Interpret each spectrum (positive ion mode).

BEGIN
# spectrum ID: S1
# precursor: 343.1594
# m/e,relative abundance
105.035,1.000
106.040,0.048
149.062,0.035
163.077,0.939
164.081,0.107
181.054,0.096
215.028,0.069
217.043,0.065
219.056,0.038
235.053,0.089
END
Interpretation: Candidate ion formulas, none certain: C18H23N4OS+, score 0.32. tR 114 s.

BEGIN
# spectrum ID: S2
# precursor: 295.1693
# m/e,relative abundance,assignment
83.087,0.057,C6H11+
91.056,0.112,
119.053,0.232,
136.077,1.000,C8H10NO+
137.083,0.096,
150.079,0.079,
160.993,0.057,
197.015,0.171,
215.026,0.230,
221.076,0.056,
END
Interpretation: Likely H-Tyr-Leu-OH, CC(C)CC(NC(=O)C(N)Cc1ccc(O)cc1)C(=O)O or a close isomer (C15H22N2O4, [M+H]+). This scan alone may not settle the call. Estimated probability 0.82. tR 129 s.
Structure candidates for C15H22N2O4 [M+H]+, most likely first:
- H-Tyr-Leu-OH, CC(C)CC(NC(=O)C(N)Cc1ccc(O)cc1)C(=O)O (0.33)
- H-Tyr-Ile-OH, CCC(C)C(NC(=O)C(N)Cc1ccc(O)cc1)C(=O)O (0.08)
- not listed (0.59)

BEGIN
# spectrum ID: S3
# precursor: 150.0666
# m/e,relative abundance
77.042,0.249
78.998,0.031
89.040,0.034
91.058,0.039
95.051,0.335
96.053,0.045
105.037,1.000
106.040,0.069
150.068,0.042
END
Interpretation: Tentative composition C7H8N3O+. This scan alone may not settle the call. Some main peaks are unassigned, so the spectrum may be mixed. tR 137 s.

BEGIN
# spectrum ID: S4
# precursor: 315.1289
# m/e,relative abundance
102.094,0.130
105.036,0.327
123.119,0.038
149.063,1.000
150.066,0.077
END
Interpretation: Candidate ion formulas, none certain: C16H19N4OS+, score 0.30. tR 140 s.

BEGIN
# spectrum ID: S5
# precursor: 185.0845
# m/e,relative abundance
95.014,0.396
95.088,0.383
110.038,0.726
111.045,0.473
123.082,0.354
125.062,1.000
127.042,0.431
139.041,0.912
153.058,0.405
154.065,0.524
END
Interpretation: Mass differences fit CH4O to 153.058, C2H4O2 to 125.062. tR 141 s.

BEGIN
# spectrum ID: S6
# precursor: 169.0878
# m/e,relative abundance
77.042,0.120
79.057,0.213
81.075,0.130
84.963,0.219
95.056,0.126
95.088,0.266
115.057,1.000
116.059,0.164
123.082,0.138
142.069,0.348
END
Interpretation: Mass differences fit CH2O2 to 123.082, 3 H2O to 115.057, C2H2O3 to 95.088. tR 160 s.

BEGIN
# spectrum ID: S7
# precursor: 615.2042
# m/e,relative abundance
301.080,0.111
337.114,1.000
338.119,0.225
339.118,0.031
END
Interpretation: Candidate ion formulas, none certain: C24H40O16P+, score 0.27. tR 162 s.

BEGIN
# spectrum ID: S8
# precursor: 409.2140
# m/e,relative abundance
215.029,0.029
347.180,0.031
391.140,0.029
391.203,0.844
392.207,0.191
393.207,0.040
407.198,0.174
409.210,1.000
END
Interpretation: Mass differences fit H2O to 391.203. Candidate ion formulas, none certain: C24H29N2O4+, score 0.69. Top candidate: [M+H]+ of C24H28N2O4. tR 163 s.

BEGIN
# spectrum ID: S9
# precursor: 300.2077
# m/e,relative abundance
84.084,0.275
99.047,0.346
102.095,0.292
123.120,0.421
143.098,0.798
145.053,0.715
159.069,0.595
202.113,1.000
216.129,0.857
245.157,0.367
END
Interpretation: Candidate ion formulas, none certain: C16H31NO2P+, score 0.15. tR 172 s.

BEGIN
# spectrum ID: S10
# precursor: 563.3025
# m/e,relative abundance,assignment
161.097,0.181,C11H13O+
173.133,0.651,C13H17+
175.095,0.281,
201.129,1.000,C14H17O+
202.132,0.115,
203.090,0.368,
272.168,0.979,C17H22NO2+
273.170,0.126,
292.141,0.115,
337.115,0.101,C13H21O10+
END
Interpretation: Tentative composition C23H43N6O10+. Another ion of the same compound would help confirm this. Estimated probability 0.58. tR 173 s.

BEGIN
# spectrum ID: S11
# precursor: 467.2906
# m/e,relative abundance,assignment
86.099,1.000,
129.106,0.178,
147.117,0.256,C11H15+
199.187,0.901,
230.120,0.382,C14H16NO2+
278.161,0.241,C12H24NO6+
311.179,0.171,C19H23N2O2+
313.159,0.199,C14H26NaO6+
331.172,0.206,
379.212,0.269,
END
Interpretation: Tentative composition C21H40N4NaO6+. Another ion of the same compound would help confirm this. Estimated probability 0.58. tR 176 s.

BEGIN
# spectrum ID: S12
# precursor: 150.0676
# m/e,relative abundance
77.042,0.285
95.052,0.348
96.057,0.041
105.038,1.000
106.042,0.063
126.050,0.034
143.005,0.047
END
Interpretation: Tentative composition C7H8N3O+. This scan alone may not settle the call. Some main peaks are unassigned, so the spectrum may be mixed. tR 178 s.

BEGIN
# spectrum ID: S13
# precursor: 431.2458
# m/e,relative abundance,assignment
70.069,0.180,
86.100,0.111,
150.062,0.043,
157.138,0.199,
247.119,1.000,C11H19O6+
248.122,0.110,
249.116,0.039,
END
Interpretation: Tentative composition C19H35N4O7+. This scan alone may not settle the call. Estimated probability 0.62. tR 180 s.

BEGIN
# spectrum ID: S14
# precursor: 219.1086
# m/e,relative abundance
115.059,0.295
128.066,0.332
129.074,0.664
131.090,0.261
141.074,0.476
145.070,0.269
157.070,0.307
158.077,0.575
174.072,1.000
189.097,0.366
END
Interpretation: Mass differences fit CH2O to 189.097. tR 189 s.

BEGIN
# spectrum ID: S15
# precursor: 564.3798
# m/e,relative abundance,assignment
89.063,0.560,
133.091,1.000,
134.094,0.076,
177.119,0.415,
178.121,0.051,
221.146,0.087,
337.117,0.089,C13H21O10+
547.352,0.187,C28H51O10+ (NH3 lost)
548.358,0.059,
564.380,0.053,precursor
END
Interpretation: Tentative composition C28H54NO10+. The call may need more than this one scan. Estimated probability 0.63. tR 198 s.

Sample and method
Sample origin: Homo sapiens
Instrument: maXis
Preparation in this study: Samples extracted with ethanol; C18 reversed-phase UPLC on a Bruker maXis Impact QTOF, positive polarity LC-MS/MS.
Clinical group: healthy late preterm infant
Material: oral cavity swab
Method: C18 RP-UPLC maXis Impact positive mode
Keywords: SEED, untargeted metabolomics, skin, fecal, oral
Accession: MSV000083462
